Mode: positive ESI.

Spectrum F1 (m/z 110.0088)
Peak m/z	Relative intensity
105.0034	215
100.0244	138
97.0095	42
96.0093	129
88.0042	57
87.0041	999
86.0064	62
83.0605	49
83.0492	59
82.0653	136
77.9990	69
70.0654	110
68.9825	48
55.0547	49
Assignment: Probably not a sample metabolite as such: magnesium adduct ion, MgC3H4NO2+. Estimated probability 0.94. RT 0.1 min.

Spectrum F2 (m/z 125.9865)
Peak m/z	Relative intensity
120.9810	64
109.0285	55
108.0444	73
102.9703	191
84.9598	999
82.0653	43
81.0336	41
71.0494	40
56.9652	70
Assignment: Probably not a sample metabolite as such: calcium adduct ion, CaC3H4NO2+. Estimated probability 0.65. RT 0.2 min.

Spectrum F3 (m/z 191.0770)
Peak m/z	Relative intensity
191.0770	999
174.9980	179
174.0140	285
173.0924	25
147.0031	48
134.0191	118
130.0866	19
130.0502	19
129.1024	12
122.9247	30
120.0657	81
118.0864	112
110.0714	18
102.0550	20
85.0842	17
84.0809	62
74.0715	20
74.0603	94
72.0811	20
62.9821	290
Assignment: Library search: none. No formula scored well. Fragments with one fitting formula: 120.0657 C4H10NO3+, 118.0864 C5H12NO2+, 74.0715 C2H8N3+. RT 0.2 min.

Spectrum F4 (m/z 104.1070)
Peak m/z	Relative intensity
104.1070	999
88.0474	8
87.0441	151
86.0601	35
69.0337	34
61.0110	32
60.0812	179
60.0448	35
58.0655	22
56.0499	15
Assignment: C5H14NO, seen as [M]+; assigned to Choline, C[N+](C)(C)CCO. RT 0.3 min.

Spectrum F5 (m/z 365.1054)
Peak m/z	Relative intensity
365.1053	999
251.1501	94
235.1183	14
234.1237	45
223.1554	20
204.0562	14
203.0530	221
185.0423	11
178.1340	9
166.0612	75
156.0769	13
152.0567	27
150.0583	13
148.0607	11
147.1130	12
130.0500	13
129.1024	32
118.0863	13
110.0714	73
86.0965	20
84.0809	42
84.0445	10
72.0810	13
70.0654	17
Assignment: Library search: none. No formula scored well. Mass differences fit C6H10O5 to 203.0530. Fragments with one fitting formula: 156.0769 C6H10N3O2+, 148.0607 C5H10NO4+, 147.1130 C6H15N2O2+, 130.0500 C5H8NO3+, 129.1024 C6H13N2O+, 118.0863 C5H12NO2+, 110.0714 C5H8N3+, 86.0965 C5H12N+, 84.0809 C5H10N+, 72.0810 C4H10N+, 70.0654 C4H8N+. Often a marker: 110.0714 (histidine immonium), 84.0809 (lysine or pipecolate immonium); isomers are possible. RT 0.3 min.

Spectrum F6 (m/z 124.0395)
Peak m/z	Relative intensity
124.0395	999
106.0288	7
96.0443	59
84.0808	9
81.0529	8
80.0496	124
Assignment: [M+H]+ of C6H5NO2, probably nicotinic acid, O=C(O)c1cccnc1. Estimated probability 0.88. RT 0.3 min.
Annotated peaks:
80.0496 C5H6N+ (loss of CO2)
96.0443 C5H6NO+ (loss of CO)
106.0288 C6H4NO+ (loss of H2O)
124.0395 C6H6NO2+ (precursor)
Candidates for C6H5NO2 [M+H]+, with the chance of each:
88% nicotinic acid, O=C(O)c1cccnc1
12% other

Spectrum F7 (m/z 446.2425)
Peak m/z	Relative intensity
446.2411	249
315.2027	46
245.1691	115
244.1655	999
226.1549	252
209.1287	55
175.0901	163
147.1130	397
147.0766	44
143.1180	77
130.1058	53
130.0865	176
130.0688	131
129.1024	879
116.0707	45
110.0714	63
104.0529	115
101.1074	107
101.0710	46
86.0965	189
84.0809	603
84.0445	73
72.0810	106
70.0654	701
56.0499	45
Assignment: Ion C19H36N5O5S+, likely [M+H]+ of C19H35N5O5S; structure open. Estimated probability 0.81. RT 0.3 min.
Annotated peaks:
56.0499 C3H6N+
70.0654 C4H8N+
72.0810 C4H10N+
84.0445 C4H6NO+
84.0809 C5H10N+
86.0965 C5H12N+
101.0710 C4H9N2O+
101.1074 C5H13N2+
104.0529 C4H10NS+
110.0714 C5H8N3+
116.0707 C5H10NO2+
129.1024 C6H13N2O+
130.0688 C6H12NS+
130.0865 C6H12NO2+
143.1180 C7H15N2O+
147.0766 C5H11N2O3+
147.1130 C6H15N2O2+
175.0901 C7H15N2OS+
209.1287 C11H17N2O2+
226.1549 C11H20N3O2+
244.1655 C11H22N3O3+
315.2027 C14H27N4O4+
446.2411 C19H36N5O5S+ (precursor)
Candidates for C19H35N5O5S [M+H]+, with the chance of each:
7% CSCCC(N)C(=O)NC(C)C(=O)N1CCCC1C(=O)NC(CCCCN)C(=O)O (in silico)
3% CSCCC(NC(=O)C(C)N)C(=O)N1CCCC1C(=O)NC(CCCCN)C(=O)O (in silico)
90% other

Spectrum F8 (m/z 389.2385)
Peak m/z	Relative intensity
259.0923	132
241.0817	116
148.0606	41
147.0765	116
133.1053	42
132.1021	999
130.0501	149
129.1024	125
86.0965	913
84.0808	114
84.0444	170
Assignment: Ion formula probably C17H33N4O6+. Estimated probability 0.77. RT 0.3 min.
Annotated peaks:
84.0444 C4H6NO+
84.0808 C5H10N+
86.0965 C5H12N+
129.1024 C6H13N2O+
130.0501 C5H8NO3+
132.1021 C6H14NO2+
147.0765 C5H11N2O3+
148.0606 C5H10NO4+
259.0923 C10H15N2O6+

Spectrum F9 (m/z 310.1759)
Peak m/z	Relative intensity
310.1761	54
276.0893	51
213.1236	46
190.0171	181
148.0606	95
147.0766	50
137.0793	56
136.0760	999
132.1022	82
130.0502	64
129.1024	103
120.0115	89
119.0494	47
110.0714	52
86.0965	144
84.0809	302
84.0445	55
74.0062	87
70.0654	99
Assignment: Tentatively H-Lys-Tyr-OH, NCCCCC(N)C(=O)NC(Cc1ccc(O)cc1)C(=O)O or a related isomer (C15H23N3O4, [M+H]+). Class: Carboxylic acids and derivatives. Estimated probability 0.52. RT 0.3 min.
Annotated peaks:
70.0654 C4H8N+
84.0445 C4H6NO+
84.0809 C5H10N+
86.0965 C5H12N+
110.0714 C5H8N3+
119.0494 C8H7O+
129.1024 C6H13N2O+
130.0502 C5H8NO3+
132.1022 C6H14NO2+
136.0760 C8H10NO+
147.0766 C5H11N2O3+
148.0606 C5H10NO4+
213.1236 C10H17N2O3+ (loss of C5H7NO)
310.1761 C15H24N3O4+ (precursor)
Candidates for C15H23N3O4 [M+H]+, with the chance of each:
39% H-Lys-Tyr-OH, NCCCCC(N)C(=O)NC(Cc1ccc(O)cc1)C(=O)O
16% tyrosyllysine, NCCCCC(NC(=O)C(N)Cc1ccc(O)cc1)C(=O)O
45% other

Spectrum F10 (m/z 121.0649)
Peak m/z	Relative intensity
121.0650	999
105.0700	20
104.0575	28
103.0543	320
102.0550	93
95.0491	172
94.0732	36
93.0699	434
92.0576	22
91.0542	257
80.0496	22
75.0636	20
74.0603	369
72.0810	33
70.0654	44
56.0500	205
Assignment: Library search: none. No formula scored well. Mass differences fit H2O to 103.0543, CO to 93.0699, CH2O to 91.0542. Fragments with one fitting formula: 103.0543 C8H7+, 95.0491 C6H7O+, 93.0699 C7H9+, 91.0542 C7H7+, 72.0810 C4H10N+. Often a marker: 91.0542 (benzyl or tropylium); isomers are possible. RT 0.4 min.

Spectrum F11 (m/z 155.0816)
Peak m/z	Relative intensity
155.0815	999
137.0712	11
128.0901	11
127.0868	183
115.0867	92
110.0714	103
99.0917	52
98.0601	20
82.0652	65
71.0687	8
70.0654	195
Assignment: Likely Cyclo-prolylglycine, O=C1NCC(=O)N2CCCC12 or a close isomer (C7H10N2O2, [M+H]+). Estimated probability 0.86. RT 0.4 min.
Annotated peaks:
70.0654 C4H8N+ (loss of C3H3NO2)
82.0652 C5H8N+ (loss of C2H3NO2)
98.0601 C5H8NO+ (loss of C2H3NO)
99.0917 C5H11N2+ (loss of C2O2)
127.0868 C6H11N2O+ (loss of CO)
137.0712 C7H9N2O+ (loss of H2O)
155.0815 C7H11N2O2+ (precursor)
Candidates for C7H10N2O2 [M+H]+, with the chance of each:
86% Cyclo-prolylglycine, O=C1NCC(=O)N2CCCC12
14% other

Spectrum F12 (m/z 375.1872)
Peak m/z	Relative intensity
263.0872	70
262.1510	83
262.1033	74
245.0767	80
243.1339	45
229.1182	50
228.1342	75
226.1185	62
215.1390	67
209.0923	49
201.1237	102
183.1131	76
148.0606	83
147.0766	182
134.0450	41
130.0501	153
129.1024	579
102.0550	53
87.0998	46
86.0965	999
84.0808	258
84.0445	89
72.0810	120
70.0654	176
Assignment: Tentatively Ile-Glu-Asn, CCC(C)C(N)C(=O)NC(CCC(=O)O)C(=O)NC(CC(N)=O)C(=O)O or a related isomer (C15H26N4O7, [M+H]+). Estimated probability 0.51. RT 0.4 min.
Annotated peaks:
70.0654 C4H8N+
72.0810 C4H10N+
84.0445 C4H6NO+
84.0808 C5H10N+
86.0965 C5H12N+
102.0550 C4H8NO2+
129.1024 C6H13N2O+
130.0501 C5H8NO3+
134.0450 C4H8NO4+
147.0766 C5H11N2O3+
148.0606 C5H10NO4+
183.1131 C9H15N2O2+
201.1237 C9H17N2O3+
209.0923 C10H13N2O3+
215.1390 C10H19N2O3+
226.1185 C10H16N3O3+
228.1342 C10H18N3O3+
229.1182 C10H17N2O4+
243.1339 C11H19N2O4+
245.0767 C9H13N2O6+
262.1033 C9H16N3O6+
263.0872 C9H15N2O7+

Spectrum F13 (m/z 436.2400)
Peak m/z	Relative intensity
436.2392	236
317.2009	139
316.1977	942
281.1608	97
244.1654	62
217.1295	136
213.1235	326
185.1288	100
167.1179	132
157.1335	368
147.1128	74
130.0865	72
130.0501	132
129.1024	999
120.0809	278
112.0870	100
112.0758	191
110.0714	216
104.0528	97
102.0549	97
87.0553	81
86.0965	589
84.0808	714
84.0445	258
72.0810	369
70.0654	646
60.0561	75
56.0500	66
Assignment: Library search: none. Candidate ion formulas, none certain: C17H34N5O8+, score 0.38. Fragments with one fitting formula: 167.1179 C9H15N2O+, 157.1335 C8H17N2O+, 147.1128 C6H15N2O2+, 130.0865 C6H12NO2+, 130.0501 C5H8NO3+, 129.1024 C6H13N2O+, 120.0809 C8H10N+, 112.0870 C5H10N3+, 112.0758 C6H10NO+, 110.0714 C5H8N3+, 102.0549 C4H8NO2+, 87.0553 C3H7N2O+, 86.0965 C5H12N+, 84.0808 C5H10N+, 84.0445 C4H6NO+, 72.0810 C4H10N+, 70.0654 C4H8N+, 56.0500 C3H6N+. Often a marker: 120.0809 (phenylalanine immonium), 110.0714 (histidine immonium), 86.0965 (leucine or isoleucine immonium); isomers are possible. RT 0.4 min.

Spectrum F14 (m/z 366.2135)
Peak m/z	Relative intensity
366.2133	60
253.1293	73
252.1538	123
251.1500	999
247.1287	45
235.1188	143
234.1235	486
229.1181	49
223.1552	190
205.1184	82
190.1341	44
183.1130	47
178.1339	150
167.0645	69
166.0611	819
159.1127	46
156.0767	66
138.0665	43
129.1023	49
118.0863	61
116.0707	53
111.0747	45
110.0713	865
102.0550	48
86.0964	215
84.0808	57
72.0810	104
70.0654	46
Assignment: Tentatively CC(C)CC(N)C(=O)NC(Cc1cnc[nH]1)C(=O)N1CCCC1C(=O)O or a related isomer (C17H27N5O4, [M+H]+). Estimated probability 0.52. RT 0.5 min.
Annotated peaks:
70.0654 C4H8N+
72.0810 C4H10N+
84.0808 C5H10N+
86.0964 C5H12N+
102.0550 C4H8NO2+
110.0713 C5H8N3+
116.0707 C5H10NO2+
118.0863 C5H12NO2+
129.1023 C6H13N2O+
138.0665 C6H8N3O+
156.0767 C6H10N3O2+
159.1127 C7H15N2O2+
166.0611 C7H8N3O2+
178.1339 C10H16N3+
183.1130 C9H15N2O2+
190.1341 C11H16N3+
205.1184 C8H17N2O4+
223.1552 C11H19N4O+
229.1181 C10H17N2O4+
234.1235 C12H16N3O2+
235.1188 C11H15N4O2+
251.1500 C12H19N4O2+
253.1293 C11H17N4O3+
366.2133 C17H28N5O4+ (precursor)
Candidates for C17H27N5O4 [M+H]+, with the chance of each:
39% CC(C)CC(N)C(=O)NC(Cc1cnc[nH]1)C(=O)N1CCCC1C(=O)O
17% CCC(C)C(N)C(=O)NC(Cc1cnc[nH]1)C(=O)N1CCCC1C(=O)O
44% other

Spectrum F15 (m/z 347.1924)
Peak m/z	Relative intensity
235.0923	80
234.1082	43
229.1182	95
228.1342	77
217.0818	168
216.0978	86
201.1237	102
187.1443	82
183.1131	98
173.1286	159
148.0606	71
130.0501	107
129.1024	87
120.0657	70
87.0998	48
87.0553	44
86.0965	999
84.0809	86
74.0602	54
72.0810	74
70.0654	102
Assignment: Tentatively Ile-Asn-Thr, CCC(C)C(N)C(=O)NC(CC(N)=O)C(=O)NC(C(=O)O)C(C)O or a related isomer (C14H26N4O6, [M+H]+). Estimated probability 0.52. RT 0.5 min.
Annotated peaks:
70.0654 C4H8N+
72.0810 C4H10N+
74.0602 C3H8NO+
84.0809 C5H10N+
86.0965 C5H12N+
87.0553 C3H7N2O+
120.0657 C4H10NO3+
129.1024 C6H13N2O+
130.0501 C5H8NO3+
148.0606 C5H10NO4+
173.1286 C8H17N2O2+
183.1131 C9H15N2O2+
187.1443 C9H19N2O2+
201.1237 C9H17N2O3+
216.0978 C8H14N3O4+
217.0818 C8H13N2O5+
228.1342 C10H18N3O3+
229.1182 C10H17N2O4+
234.1082 C8H16N3O5+
235.0923 C8H15N2O6+
Candidates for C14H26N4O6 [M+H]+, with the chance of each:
42% Ile-Asn-Thr, CCC(C)C(N)C(=O)NC(CC(N)=O)C(=O)NC(C(=O)O)C(C)O
7% Leu-Asn-Thr, CC(C)CC(N)C(=O)NC(CC(N)=O)C(=O)NC(C(=O)O)C(C)O
51% other

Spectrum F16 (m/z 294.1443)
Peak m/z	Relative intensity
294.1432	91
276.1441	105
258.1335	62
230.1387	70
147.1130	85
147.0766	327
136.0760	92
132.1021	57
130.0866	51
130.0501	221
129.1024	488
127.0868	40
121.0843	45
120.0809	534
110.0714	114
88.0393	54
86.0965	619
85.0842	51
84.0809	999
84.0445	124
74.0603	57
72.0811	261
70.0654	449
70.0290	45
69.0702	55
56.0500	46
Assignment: Likely Phe-Gln, NC(=O)CCC(NC(=O)C(N)Cc1ccccc1)C(=O)O or a close isomer (C14H19N3O4, [M+H]+). Estimated probability 0.80. RT 0.5 min.
Annotated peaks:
56.0500 C3H6N+
69.0702 C5H9+
70.0290 C3H4NO+
70.0654 C4H8N+
72.0811 C4H10N+
74.0603 C3H8NO+
84.0445 C4H6NO+
84.0809 C5H10N+
86.0965 C5H12N+
88.0393 C3H6NO2+
110.0714 C5H8N3+
120.0809 C8H10N+
127.0868 C6H11N2O+
129.1024 C6H13N2O+
130.0501 C5H8NO3+
130.0866 C6H12NO2+
132.1021 C6H14NO2+
136.0760 C8H10NO+
147.0766 C5H11N2O3+
147.1130 C6H15N2O2+
294.1432 C14H20N3O4+ (precursor)
Candidates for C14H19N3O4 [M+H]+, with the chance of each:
40% Phe-Gln, NC(=O)CCC(NC(=O)C(N)Cc1ccccc1)C(=O)O
60% other

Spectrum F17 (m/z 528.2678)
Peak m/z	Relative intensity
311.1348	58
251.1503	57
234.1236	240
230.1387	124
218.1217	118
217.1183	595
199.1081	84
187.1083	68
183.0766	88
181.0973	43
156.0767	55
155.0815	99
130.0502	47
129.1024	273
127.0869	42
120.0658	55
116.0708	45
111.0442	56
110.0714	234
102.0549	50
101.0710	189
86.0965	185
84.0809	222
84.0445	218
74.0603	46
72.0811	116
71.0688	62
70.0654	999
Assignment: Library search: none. No formula scored well. Fragments with one fitting formula: 156.0767 C6H10N3O2+, 155.0815 C7H11N2O2+, 129.1024 C6H13N2O+, 120.0658 C4H10NO3+, 111.0442 C6H7O2+, 110.0714 C5H8N3+, 102.0549 C4H8NO2+, 101.0710 C4H9N2O+, 86.0965 C5H12N+, 84.0809 C5H10N+, 84.0445 C4H6NO+, 72.0811 C4H10N+, 70.0654 C4H8N+. Often a marker: 110.0714 (histidine immonium), 86.0965 (leucine or isoleucine immonium), 84.0809 (lysine or pipecolate immonium); isomers are possible. RT 0.5 min.

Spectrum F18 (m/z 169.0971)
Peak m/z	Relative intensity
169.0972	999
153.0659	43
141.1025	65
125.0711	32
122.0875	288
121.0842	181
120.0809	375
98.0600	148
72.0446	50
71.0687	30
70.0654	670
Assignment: Ion C8H13N2O2+, likely [M+H]+ of C8H12N2O2; structure open. RT 0.5 min.

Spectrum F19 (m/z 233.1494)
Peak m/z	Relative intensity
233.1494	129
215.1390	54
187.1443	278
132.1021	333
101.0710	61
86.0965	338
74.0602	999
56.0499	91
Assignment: Ion C10H21N2O4+, likely [M+H]+ of C10H20N2O4; structure open. Class: Carboxylic acids and derivatives. Estimated probability 0.99. RT 0.5 min.
Annotated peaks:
56.0499 C3H6N+
74.0602 C3H8NO+
86.0965 C5H12N+
101.0710 C4H9N2O+
132.1021 C6H14NO2+
187.1443 C9H19N2O2+ (loss of CH2O2)
215.1390 C10H19N2O3+ (loss of H2O)
233.1494 C10H21N2O4+ (precursor)
Candidates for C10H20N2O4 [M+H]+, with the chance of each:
30% Threonylleucine, CC(C)CC(NC(=O)C(N)C(C)O)C(=O)O
10% Thr-Ile, CCC(C)C(NC(=O)C(N)C(C)O)C(=O)O
60% other

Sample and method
MS platform: Q Exactive
Study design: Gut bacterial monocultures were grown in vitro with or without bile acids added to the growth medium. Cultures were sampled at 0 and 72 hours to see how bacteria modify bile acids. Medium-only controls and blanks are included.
This injection: run type: blank
Data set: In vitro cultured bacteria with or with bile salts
Keywords: Bile acids, Mono-culture
Repository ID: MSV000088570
